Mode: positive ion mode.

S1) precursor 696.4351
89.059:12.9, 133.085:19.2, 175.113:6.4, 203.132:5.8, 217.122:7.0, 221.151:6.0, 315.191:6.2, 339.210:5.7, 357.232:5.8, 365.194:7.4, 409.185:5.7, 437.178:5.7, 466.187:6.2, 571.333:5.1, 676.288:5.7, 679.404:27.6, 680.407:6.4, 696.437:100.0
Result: Ion formula probably C30H66NO16+. This scan alone may not settle the call. Eluted at 178 s.

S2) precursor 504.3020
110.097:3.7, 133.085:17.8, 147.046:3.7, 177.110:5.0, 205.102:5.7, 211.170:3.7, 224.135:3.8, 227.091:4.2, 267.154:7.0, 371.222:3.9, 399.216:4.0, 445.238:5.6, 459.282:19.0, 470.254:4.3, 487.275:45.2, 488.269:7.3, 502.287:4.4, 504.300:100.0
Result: Neutral losses: NH3 to 487.275, CH3NO to 459.282. Fragments with one fitting formula: 110.097 C7H12N+. Eluted at 178 s.

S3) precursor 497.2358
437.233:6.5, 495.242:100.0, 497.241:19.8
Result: Ion formula probably C20H42KO11+. This ion alone may not settle the call. Much of the strong signal is not assigned to this ion. Eluted at 161 s.

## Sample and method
Organism: Homo sapiens
Mass spectrometer: maXis
Preparation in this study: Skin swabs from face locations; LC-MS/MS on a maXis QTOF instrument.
Treatment: Colgate facial cleanser
Material: facial skin swab
Time: day 14, 88 hours after use
Title: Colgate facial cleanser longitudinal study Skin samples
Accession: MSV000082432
